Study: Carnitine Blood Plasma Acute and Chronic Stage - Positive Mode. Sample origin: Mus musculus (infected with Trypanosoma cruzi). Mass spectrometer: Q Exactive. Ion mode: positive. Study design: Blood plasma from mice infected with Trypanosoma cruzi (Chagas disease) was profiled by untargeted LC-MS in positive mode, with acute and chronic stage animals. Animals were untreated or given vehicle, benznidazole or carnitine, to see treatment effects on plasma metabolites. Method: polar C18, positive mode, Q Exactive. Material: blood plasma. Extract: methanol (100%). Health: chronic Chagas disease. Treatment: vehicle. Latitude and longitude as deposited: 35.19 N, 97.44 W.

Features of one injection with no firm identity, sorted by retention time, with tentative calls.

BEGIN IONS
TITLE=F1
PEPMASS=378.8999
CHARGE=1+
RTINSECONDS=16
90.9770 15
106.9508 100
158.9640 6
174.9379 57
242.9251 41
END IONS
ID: Reads as inorganic or metal-containing ion. Confidence 0.80.

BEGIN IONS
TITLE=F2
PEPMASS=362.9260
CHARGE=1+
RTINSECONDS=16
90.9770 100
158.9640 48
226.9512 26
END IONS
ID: Reads as inorganic or metal-containing ion. Confidence 0.80.

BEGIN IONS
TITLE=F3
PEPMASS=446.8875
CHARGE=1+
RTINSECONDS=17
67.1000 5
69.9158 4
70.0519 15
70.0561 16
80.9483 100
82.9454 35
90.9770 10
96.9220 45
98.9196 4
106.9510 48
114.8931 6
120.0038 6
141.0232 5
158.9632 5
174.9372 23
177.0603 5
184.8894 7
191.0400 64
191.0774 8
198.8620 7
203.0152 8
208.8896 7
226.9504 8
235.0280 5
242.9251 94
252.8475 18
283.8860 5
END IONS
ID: Reads as inorganic or metal-containing ion. Confidence 0.80.
